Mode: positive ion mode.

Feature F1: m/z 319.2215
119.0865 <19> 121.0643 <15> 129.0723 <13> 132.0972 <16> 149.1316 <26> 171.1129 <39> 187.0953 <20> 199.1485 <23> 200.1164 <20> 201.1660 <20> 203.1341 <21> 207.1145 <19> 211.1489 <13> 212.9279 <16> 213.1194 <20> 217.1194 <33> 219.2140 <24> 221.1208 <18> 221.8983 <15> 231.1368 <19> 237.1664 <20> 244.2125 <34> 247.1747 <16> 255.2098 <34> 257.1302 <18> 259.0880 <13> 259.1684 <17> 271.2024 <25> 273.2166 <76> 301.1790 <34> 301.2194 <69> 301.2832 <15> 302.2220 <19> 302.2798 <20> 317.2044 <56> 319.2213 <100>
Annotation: Best ion formula, uncertain: C20H29O3+. The selected precursor is its M+2 isotope peak. Retention time: 5.0 min.

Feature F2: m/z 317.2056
105.0697 <4>(C8H9+) 109.1005 <3>(C8H13+) 125.0950 <3>(C8H13O+) 131.0857 <3>(C10H11+) 132.0887 <4> 133.1037 <4> 161.1302 <3> 171.0804 <2>(C12H11O+) 171.1126 <3>(C8H15N2O2+) 172.1152 <4> 173.1294 <7>(C8H17N2O2+) 183.1193 <3> 196.1254 <3> 197.1330 <7> 199.1471 <4> 201.1761 <3> 203.1727 <3>(C10H23N2O2+) 213.1245 <3>(C10H17N2O3+) 215.1812 <3> 216.1815 <5> 217.1179 <4>(C9H17N2O4+) 229.1521 <3>(C11H21N2O3+ (loss of C4H8O2)) 231.2498 <3> 243.1413 <4> 253.1934 <5>(C14H25N2O2+ (loss of CH2O2 + H2O)) 254.2051 <3> 255.2506 <3> 261.1478 <11> 262.1862 <3> 271.2018 <51>(C14H27N2O3+ (loss of CH2O2)) 272.2046 <3> 273.2222 <7> 299.1913 <8> 301.2132 <4> 304.1421 <3> 317.2098 <100>(precursor)
Annotation: Best ion formula, uncertain: C15H29N2O5+. This spectrum alone may not be enough to confirm it. Retention time: 5.0 min.

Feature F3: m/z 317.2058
131.0844 <6> 159.1151 <3> 173.1323 <7>(C13H17+) 185.1299 <3> 187.1461 <3> 197.1319 <6> 199.1507 <2> 213.1248 <5> 215.1410 <4> 243.1355 <2>(C14H20NaO2+ (loss of C4H10O)) 243.2097 <4> 253.1919 <3> 255.2117 <4> 256.1797 <5> 257.1848 <2> 261.1482 <2>(C14H22NaO3+ (loss of C4H8)) 271.2059 <36>(C17H28NaO+ (loss of CH2O2)) 272.2082 <7> 273.2166 <3>(C17H30NaO+ (loss of CO2)) 289.2046 <2> 299.1996 <4>(C18H28NaO2+ (loss of H2O)) 301.2170 <3> 317.2093 <100>(precursor)
Annotation: Best ion formula, uncertain: C18H30NaO3+. This spectrum alone may not be enough to confirm it. Retention time: 5.0 min.

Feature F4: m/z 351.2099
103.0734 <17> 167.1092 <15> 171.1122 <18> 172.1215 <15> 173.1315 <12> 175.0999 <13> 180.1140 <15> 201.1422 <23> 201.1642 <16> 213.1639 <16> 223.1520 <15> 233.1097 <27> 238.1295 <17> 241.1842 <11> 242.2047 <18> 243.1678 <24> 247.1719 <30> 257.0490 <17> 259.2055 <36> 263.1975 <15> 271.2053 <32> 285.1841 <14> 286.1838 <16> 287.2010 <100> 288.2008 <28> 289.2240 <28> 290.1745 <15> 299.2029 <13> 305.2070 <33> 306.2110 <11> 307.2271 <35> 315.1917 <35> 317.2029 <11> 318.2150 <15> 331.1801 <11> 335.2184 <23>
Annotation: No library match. Ranked ion formulas (unconfirmed): C19H31N2O2S+ (82% of fragment height). Precursor loses CH2O2 to 305.2070. Retention time: 5.0 min.

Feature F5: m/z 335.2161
155.0825 <6>(C7H11N2O2+) 173.1299 <12>(C8H17N2O2+) 183.1150 <4>(C14H15+) 187.1475 <7>(C14H19+) 197.1318 <6> 201.1617 <48>(C10H21N2O2+) 202.1729 <5> 211.1470 <12> 215.1409 <17>(C10H19N2O3+) 243.1425 <6> 243.2083 <8>(C13H27N2O2+ (loss of C2H4O4)) 247.1685 <6> 253.1862 <9> 271.2033 <54>(C14H27N2O3+ (loss of CH2O2 + H2O)) 272.2076 <13> 273.2195 <7>(C14H29N2O3+ (loss of CH2O3)) 287.1984 <4>(C14H27N2O4+ (loss of CH4O2)) 299.1971 <14>(C15H27N2O4+ (loss of 2 H2O)) 315.1893 <4> 317.2091 <100>(C15H29N2O5+ (loss of H2O)) 317.2504 <8> 318.2122 <16> 319.2230 <10> 333.1820 <5>
Annotation: Best ion formula, uncertain: C15H31N2O6+. This ion alone may not settle the call. Retention time: 5.1 min.

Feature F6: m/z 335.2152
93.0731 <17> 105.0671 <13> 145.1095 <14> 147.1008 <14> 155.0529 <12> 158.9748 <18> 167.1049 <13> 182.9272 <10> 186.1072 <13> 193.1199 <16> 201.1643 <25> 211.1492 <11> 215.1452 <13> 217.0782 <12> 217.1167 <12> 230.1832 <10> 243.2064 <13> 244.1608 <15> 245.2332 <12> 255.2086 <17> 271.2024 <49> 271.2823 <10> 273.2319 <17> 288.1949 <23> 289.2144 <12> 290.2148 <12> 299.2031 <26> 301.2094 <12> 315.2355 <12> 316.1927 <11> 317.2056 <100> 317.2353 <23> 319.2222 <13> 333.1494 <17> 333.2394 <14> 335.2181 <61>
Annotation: Best ion formula, uncertain: C15H31N2O6+. This ion alone may not settle the call. Retention time: 5.1 min.

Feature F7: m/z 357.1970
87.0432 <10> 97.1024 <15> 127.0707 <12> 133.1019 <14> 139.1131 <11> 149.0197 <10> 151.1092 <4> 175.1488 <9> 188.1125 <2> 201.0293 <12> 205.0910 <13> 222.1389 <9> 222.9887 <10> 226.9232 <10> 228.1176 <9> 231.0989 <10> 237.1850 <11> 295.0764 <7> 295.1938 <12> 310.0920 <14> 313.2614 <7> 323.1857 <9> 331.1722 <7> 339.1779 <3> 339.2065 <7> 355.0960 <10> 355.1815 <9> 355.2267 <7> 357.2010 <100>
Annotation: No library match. No confident formula. Low-mass fragments fit 97.1024 C7H13+, 87.0432 C4H7O2+. Retention time: 5.1 min.

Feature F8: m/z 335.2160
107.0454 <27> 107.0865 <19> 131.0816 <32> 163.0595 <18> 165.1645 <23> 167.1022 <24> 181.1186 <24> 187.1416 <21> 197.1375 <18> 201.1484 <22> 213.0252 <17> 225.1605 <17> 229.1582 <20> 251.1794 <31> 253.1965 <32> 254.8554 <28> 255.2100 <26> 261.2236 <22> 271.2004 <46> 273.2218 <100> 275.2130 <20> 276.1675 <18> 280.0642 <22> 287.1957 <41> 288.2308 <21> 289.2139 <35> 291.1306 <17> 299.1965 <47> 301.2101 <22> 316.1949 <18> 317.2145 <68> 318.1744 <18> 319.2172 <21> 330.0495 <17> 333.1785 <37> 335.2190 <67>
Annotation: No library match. No confident formula. Precursor loses 2 H2O to 299.1965, CH2O2 + H2O to 271.2004. Low-mass fragments fit 165.1645 C12H21+, 107.0865 C8H11+. Retention time: 5.1 min.

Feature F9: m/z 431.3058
88.0744 <7>(C4H10NO+) 135.0809 <7>(C9H11O+) 165.0892 <7>(C10H13O2+) 167.0969 <5> 175.1080 <5>(C7H15N2O3+) 194.0517 <12> 203.0625 <5> 219.1552 <7> 226.9019 <6> 228.1232 <52>(C11H18NO4+) 254.2450 <100>(C16H32NO+) 255.2509 <21> 271.1496 <5> 298.2724 <37>(C18H36NO2+) 298.3245 <6> 326.1832 <5> 330.2003 <6> 331.1078 <6> 331.2200 <8>(C16H31N2O5+) 347.2000 <4> 367.9902 <7> 371.1835 <7> 385.0887 <9> 393.2000 <6> 412.2859 <6> 413.3918 <6> 426.0793 <5> 428.7331 <5> 429.1119 <15> 429.1802 <5> 429.2569 <10> 431.2993 <8>
Annotation: Likely formula C22H42N2O6 ([M+H]+, ion C22H43N2O6+). A better scan would help confirm this. Retention time: 5.1 min.
Possible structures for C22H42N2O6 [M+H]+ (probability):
- CCCCCCCCCCCCCC(=O)N(CCO)CCN(CC(=O)O)CC(=O)O (0.41)
- something else (0.59)

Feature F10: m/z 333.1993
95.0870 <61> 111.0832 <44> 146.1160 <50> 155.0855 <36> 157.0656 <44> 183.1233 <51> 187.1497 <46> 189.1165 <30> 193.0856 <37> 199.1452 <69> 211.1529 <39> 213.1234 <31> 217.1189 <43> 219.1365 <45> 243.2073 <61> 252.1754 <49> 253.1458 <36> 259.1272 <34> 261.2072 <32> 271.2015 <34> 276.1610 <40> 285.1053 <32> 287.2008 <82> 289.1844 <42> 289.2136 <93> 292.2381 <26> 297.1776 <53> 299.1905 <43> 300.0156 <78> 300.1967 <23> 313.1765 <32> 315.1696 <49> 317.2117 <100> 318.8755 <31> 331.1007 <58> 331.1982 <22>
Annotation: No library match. No confident formula. Precursor loses 2 H2O to 297.1776. Low-mass fragments fit 95.0870 C7H11+. Retention time: 5.1 min.

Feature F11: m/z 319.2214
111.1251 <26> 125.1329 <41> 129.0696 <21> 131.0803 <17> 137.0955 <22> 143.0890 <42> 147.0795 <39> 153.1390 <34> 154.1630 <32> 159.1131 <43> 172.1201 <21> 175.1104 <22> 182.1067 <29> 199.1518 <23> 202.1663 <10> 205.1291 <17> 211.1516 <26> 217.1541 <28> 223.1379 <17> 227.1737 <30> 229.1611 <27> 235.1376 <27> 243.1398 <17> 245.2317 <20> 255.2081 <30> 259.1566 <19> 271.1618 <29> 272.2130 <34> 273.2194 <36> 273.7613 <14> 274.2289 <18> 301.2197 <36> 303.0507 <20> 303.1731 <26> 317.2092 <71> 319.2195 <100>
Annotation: Best ion formula, uncertain: C20H29O3+. The selected precursor is its M+2 isotope peak. Retention time: 5.2 min.

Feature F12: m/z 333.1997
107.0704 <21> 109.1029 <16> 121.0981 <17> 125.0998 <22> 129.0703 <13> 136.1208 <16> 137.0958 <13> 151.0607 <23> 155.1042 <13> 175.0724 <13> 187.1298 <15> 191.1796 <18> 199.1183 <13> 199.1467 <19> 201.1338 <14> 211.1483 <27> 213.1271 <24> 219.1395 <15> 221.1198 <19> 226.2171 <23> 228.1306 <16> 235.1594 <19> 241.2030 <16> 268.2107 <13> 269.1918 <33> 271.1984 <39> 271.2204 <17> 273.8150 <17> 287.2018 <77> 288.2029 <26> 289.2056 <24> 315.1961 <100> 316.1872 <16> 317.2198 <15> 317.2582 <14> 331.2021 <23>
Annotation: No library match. No confident formula. Low-mass fragments fit 109.1029 C8H13+. Retention time: 5.2 min.

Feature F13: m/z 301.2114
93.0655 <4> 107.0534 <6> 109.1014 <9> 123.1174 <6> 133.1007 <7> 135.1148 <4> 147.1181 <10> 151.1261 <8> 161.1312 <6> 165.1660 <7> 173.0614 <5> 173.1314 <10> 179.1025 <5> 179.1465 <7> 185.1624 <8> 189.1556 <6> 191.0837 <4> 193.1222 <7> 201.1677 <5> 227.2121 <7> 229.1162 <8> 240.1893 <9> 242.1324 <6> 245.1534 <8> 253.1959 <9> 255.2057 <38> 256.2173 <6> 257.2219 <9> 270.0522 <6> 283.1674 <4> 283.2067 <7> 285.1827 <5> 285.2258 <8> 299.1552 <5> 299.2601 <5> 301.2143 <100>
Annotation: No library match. Ranked ion formulas (unconfirmed): C15H29N2O4+ (54% of fragment height). If right, neutral C15H28N2O4, [M+H]+. Assuming C15H29N2O4+: fragments: 285.1827 C14H25N2O4+, 257.2219 C14H29N2O2+, 255.2057 C14H27N2O2+, 229.1162 C10H17N2O4+, 227.2121 C13H27N2O+, 193.1222 C12H17O2+, 185.1624 C10H21N2O+, 179.1025 C6H15N2O4+, 173.1314 C13H17+, 161.1312 C12H17+, 147.1181 C11H15+, 135.1148 C10H15+, 133.1007 C10H13+, 123.1174 C9H15+, 109.1014 C8H13+, 93.0655 C2H9N2O2+. Precursor loses CO2 to 257.2219, CH2O2 to 255.2057, C2H2O3 to 227.2121. Retention time: 5.3 min.

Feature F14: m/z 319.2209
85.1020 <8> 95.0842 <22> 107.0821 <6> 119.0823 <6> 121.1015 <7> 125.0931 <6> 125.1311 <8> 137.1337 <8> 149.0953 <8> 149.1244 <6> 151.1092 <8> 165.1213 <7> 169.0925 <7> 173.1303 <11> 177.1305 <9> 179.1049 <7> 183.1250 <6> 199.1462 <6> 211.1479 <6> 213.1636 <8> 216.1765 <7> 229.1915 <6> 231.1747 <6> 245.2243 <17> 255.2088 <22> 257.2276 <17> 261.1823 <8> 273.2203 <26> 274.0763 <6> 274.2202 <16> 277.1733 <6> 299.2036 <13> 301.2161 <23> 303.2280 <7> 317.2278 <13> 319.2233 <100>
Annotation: Best ion formula, uncertain: C20H29O3+. The selected precursor is its M+2 isotope peak. Retention time: 5.3 min.

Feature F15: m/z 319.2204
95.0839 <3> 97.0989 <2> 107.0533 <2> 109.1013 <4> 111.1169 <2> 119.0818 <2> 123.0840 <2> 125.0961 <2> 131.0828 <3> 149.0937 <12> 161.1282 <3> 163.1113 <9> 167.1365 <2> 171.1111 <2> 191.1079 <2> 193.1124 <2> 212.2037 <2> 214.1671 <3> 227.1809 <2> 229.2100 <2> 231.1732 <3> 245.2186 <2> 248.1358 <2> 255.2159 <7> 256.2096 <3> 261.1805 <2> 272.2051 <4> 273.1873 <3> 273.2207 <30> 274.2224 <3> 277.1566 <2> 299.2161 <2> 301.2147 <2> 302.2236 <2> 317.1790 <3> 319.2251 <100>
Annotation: Best ion formula, uncertain: C20H29O3+. The selected precursor is its M+2 isotope peak. Retention time: 5.3 min.

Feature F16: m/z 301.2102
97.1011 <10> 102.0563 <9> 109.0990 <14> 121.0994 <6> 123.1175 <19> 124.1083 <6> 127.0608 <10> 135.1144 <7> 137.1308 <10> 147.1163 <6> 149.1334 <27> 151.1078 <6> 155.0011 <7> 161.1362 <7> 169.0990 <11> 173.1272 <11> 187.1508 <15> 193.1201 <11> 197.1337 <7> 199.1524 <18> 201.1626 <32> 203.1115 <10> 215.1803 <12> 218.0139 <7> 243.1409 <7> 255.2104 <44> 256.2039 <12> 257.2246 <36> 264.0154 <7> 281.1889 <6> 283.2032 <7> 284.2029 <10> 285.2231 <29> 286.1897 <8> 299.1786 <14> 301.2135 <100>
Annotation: Best ion formula, uncertain: C20H27O2+. The selected precursor is its M+2 isotope peak. Retention time: 5.3 min.

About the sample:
Organism: Homo sapiens
Acquired on: maXis
Preparation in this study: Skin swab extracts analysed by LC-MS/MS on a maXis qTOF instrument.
Run details: material: skin swab extract
Project: skin swabs
Tags: skin swabs, lesions
MassIVE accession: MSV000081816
